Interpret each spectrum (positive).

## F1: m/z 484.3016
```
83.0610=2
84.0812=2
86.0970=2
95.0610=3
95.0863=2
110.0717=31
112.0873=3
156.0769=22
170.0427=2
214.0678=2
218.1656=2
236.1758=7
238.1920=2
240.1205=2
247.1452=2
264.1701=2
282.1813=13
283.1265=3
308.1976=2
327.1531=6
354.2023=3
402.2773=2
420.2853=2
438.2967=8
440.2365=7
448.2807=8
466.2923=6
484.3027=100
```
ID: Ion formula probably C24H42N3O7+. Eluted at 4.5 min.
Peaks:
- 484.3027 = C24H42N3O7+ (precursor)
- 466.2923 = C24H40N3O6+
- 448.2807 = C24H38N3O5+
- 438.2967 = C23H40N3O5+
- 420.2853 = C23H38N3O4+
- 402.2773 = C23H36N3O3+
- 354.2023 = C17H28N3O5+
- 308.1976 = C16H26N3O3+
- 282.1813 = C14H24N3O3+
- 264.1701 = C14H22N3O2+
- 247.1452 = C14H19N2O2+
- 238.1920 = C13H24N3O+
- 236.1758 = C13H22N3O+
- 218.1656 = C13H20N3+
- 214.0678 = C4H12N3O7+
- 156.0769 = C6H10N3O2+
- 112.0873 = C5H10N3+
- 110.0717 = C5H8N3+
- 95.0863 = C7H11+
- 95.0610 = C5H7N2+
- 86.0970 = C5H12N+
- 84.0812 = C5H10N+
- 83.0610 = C4H7N2+

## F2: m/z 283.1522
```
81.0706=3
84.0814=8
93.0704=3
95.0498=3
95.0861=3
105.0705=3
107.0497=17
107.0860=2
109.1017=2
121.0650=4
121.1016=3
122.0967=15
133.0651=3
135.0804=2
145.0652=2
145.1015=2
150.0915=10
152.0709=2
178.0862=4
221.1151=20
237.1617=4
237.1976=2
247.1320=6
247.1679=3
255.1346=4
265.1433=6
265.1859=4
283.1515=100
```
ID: Losses from the precursor: 2 H2O to 247.1320. By mass alone: 150.0915 C9H12NO+, 145.1015 C11H13+, 122.0967 C8H12N+, 121.1016 C9H13+, 109.1017 C8H13+, 107.0860 C8H11+, 105.0705 C8H9+, 95.0861 C7H11+, 93.0704 C7H9+, 84.0814 C5H10N+, 81.0706 C6H9+. No formula scored well. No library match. Eluted at 4.4 min.

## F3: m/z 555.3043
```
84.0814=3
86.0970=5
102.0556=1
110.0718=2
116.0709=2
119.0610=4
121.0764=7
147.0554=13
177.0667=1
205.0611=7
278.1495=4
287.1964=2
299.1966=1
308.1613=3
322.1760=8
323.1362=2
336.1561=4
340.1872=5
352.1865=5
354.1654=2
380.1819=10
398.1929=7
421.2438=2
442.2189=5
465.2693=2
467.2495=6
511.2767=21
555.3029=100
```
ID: By mass alone: 121.0764 C7H9N2+, 119.0610 C7H7N2+, 116.0709 C5H10NO2+, 102.0556 C4H8NO2+, 86.0970 C5H12N+, 84.0814 C5H10N+. No formula scored well. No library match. Eluted at 4.5 min.

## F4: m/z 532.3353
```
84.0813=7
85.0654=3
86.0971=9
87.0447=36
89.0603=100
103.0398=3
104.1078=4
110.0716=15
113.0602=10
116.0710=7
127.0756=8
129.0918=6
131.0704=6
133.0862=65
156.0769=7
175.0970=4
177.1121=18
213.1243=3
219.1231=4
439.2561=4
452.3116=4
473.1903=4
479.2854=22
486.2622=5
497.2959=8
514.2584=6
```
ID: By mass alone: 156.0769 C6H10N3O2+, 133.0862 C6H13O3+, 131.0704 C6H11O3+, 129.0918 C7H13O2+, 127.0756 C7H11O2+, 116.0710 C5H10NO2+, 113.0602 C6H9O2+, 110.0716 C5H8N3+, 89.0603 C4H9O2+, 87.0447 C4H7O2+, 86.0971 C5H12N+, 84.0813 C5H10N+. No formula scored well. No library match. Eluted at 4.5 min.

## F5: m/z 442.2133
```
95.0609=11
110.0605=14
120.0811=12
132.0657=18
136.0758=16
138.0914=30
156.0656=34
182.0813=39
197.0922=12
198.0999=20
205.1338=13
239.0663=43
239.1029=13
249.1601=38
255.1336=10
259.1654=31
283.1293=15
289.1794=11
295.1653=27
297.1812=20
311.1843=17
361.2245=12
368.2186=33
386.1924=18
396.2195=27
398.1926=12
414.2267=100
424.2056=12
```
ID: By mass alone: 138.0914 C8H12NO+, 136.0758 C8H10NO+, 132.0657 C5H10NO3+, 120.0811 C8H10N+, 110.0605 C6H8NO+, 95.0609 C5H7N2+. No formula scored well. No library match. Eluted at 4.5 min.

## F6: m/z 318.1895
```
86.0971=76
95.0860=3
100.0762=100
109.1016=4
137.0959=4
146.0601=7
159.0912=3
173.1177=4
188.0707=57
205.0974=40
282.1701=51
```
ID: By mass alone: 100.0762 C5H10NO+, 86.0971 C5H12N+. No formula scored well. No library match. Eluted at 4.4 min.

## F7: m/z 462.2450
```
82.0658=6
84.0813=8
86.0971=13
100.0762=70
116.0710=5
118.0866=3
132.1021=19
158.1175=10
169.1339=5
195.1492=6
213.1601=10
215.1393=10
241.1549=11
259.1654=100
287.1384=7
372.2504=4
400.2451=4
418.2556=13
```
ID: Losses from the precursor: CO2 to 418.2556, C8H13NO5 to 259.1654. By mass alone: 132.1021 C6H14NO2+, 116.0710 C5H10NO2+, 100.0762 C5H10NO+, 86.0971 C5H12N+, 84.0813 C5H10N+, 82.0658 C5H8N+. Candidate ion formulas, none certain: C20H36N3O9+ 0.34. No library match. Eluted at 4.5 min.

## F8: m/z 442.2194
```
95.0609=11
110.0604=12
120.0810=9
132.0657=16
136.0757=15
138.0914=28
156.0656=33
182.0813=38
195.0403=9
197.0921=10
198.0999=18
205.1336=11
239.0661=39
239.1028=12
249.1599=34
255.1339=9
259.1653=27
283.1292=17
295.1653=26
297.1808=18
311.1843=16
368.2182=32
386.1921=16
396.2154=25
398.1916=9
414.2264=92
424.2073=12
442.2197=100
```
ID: Losses from the precursor: CO to 414.2264, CH2O2 to 396.2154, C2H2O3 to 368.2182. By mass alone: 138.0914 C8H12NO+, 132.0657 C5H10NO3+, 120.0810 C8H10N+, 110.0604 C6H8NO+, 95.0609 C5H7N2+. No formula scored well. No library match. Eluted at 4.5 min.

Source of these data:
Species: Mus musculus
Mass spectrometer: Q Exactive
Study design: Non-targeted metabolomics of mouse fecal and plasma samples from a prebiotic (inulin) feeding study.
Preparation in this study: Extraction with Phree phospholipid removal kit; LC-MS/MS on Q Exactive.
Extract: Phree phospholipid removal kit
Treatment: inulin prebiotic
Material: feces
Study: Plasma and Fecal Samples
Tags: metabolomics, plasma
